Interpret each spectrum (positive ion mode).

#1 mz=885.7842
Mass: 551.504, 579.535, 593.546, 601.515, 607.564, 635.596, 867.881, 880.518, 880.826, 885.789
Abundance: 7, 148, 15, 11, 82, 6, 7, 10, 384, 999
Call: Composition C55H106NaO6+; not identified further. Retention 660 s.

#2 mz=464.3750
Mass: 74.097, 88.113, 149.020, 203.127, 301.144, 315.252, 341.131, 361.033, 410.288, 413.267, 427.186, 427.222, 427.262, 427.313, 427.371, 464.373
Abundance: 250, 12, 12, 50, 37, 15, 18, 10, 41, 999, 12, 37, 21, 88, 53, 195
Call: Ion formula probably C28H50NO4+. A better scan would help confirm this. Some main peaks are unassigned, so the spectrum may be mixed. Retention 590 s.

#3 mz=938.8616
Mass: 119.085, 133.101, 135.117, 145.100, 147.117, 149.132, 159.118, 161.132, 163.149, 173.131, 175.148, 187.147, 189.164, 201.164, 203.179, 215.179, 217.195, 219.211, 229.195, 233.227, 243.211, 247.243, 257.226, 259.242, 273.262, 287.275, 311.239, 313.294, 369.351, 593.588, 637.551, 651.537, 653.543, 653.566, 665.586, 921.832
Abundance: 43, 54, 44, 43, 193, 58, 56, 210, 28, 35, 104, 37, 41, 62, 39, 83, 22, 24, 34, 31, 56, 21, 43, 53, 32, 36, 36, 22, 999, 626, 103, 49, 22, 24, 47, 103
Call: Losses from the precursor: NH3 to 921.832. Fragments with one fitting formula: 161.132 C12H17+, 149.132 C11H17+, 147.117 C11H15+, 133.101 C10H13+. Retention 662 s.

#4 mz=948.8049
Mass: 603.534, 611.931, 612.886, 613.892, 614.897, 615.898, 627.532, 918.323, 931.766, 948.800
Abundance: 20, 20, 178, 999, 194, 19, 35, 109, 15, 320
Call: Ion formula probably C61H106NO6+. Some main peaks are unassigned, so the spectrum may be mixed. Retention 622 s.

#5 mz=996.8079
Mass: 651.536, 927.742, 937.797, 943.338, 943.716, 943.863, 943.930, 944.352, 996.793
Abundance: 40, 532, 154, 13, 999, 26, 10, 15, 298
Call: Ion formula probably C65H106NO6+. A better scan would help confirm this. Some main peaks are unassigned, so the spectrum may be mixed. Retention 616 s.

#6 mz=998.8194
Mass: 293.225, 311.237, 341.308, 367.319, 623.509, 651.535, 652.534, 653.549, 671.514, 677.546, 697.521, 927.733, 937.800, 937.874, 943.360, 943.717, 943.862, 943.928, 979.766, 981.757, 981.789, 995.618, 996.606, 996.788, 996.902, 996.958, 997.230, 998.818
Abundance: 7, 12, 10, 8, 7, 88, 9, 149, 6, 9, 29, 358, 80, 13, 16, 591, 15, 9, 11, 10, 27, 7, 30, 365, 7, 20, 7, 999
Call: Ion formula probably C65H108NO6+. Retention 616 s.

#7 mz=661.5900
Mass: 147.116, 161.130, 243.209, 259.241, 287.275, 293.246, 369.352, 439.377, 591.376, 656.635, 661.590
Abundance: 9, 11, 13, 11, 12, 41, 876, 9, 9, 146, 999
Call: Likely the lipid CE 17:0 (C44H78O2, [M+Na]+). Another ion of the same compound would help confirm this. Estimated probability 0.79. Retention 665 s.
Peaks:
  661.590 = precursor
  369.352 = C27H45+

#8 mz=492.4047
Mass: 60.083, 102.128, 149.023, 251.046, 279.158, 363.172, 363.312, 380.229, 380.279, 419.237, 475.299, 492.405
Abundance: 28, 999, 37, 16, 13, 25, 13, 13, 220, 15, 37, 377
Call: Ion formula probably C30H54NO4+. Estimated probability 0.74. Retention 592 s.
Peaks:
  492.405 = precursor
  380.279 = C22H38NO4+
  102.128 = C6H16N+
Candidates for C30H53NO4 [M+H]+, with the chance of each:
  0.11 CCCCCCNC(=O)CCC(C)C1CCC2C3C(O)CC4CC(O)CCC4(C)C3CC(O)C12C
  0.05 CCCCCCNC(=O)CCC(C)C1CCC2C3C(O)C(O)C4CC(O)CCC4(C)C3CCC12C (in silico)
  0.84 not listed

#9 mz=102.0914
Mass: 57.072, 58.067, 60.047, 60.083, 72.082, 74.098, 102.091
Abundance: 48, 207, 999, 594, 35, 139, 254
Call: Ion formula probably C5H12NO+. Retention 719 s.

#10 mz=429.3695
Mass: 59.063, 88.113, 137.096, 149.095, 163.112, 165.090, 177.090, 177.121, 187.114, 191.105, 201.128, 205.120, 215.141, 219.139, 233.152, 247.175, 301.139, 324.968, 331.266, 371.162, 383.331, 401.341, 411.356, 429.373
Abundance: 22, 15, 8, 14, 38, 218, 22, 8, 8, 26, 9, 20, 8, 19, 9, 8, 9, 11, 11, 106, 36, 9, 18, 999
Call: Fragments with one fitting formula: 163.112 C11H15O+, 88.113 C5H14N+. Retention 696 s.

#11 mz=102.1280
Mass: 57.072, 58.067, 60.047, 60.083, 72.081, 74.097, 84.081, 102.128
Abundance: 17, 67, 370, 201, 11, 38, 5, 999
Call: Ion formula probably C6H16N+. Retention 599 s.

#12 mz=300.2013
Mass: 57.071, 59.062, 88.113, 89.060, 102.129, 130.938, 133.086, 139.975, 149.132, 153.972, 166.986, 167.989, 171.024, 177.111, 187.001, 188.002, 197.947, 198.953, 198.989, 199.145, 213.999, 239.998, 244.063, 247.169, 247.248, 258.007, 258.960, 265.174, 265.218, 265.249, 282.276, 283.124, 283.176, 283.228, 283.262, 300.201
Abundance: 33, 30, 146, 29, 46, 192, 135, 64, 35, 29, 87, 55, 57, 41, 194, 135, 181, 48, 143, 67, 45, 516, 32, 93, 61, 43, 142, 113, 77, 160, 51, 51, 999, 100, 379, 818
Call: Tentatively Hexaethylene glycol, OCCOCCOCCOCCOCCOCCO (C12H26O7, [M+NH4]+). Retention 702 s.

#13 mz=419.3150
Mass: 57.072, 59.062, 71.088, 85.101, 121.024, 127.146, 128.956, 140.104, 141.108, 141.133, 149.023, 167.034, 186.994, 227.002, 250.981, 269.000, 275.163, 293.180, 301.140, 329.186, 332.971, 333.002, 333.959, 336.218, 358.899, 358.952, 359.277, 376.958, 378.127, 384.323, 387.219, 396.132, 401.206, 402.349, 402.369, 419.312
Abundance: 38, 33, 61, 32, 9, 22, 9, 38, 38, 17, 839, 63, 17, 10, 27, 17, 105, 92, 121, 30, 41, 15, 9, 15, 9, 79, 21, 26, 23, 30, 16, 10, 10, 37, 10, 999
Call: Candidate ion formulas, none certain: C26H43O4+ (34% of fragment height). Retention 726 s.

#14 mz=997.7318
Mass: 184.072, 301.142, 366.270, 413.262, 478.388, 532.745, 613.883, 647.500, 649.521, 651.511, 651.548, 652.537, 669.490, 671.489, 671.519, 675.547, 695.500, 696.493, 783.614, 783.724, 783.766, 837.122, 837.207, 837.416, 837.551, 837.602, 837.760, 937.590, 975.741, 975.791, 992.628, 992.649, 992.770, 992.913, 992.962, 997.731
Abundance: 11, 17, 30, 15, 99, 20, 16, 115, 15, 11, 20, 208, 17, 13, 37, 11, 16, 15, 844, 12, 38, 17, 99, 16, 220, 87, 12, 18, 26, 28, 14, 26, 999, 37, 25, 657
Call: Ion formula probably C65H98NaO6+. Another ion of the same compound would help confirm this. Retention 588 s.

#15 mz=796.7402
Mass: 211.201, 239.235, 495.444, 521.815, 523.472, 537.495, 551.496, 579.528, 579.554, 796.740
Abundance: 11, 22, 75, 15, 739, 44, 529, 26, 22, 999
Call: Composition C49H98NO6+; not identified further. Class: Glycerolipids. A better scan would help confirm this. Estimated probability 0.90. Retention 617 s.
Peaks:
  796.740 = precursor
  523.472 = C33H63O4+

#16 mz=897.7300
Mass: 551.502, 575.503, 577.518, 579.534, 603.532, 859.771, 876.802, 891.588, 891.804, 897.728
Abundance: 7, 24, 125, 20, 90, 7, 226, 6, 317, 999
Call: Ion formula probably C55H102KO6+. Another ion of the same compound would help confirm this. Retention 634 s.

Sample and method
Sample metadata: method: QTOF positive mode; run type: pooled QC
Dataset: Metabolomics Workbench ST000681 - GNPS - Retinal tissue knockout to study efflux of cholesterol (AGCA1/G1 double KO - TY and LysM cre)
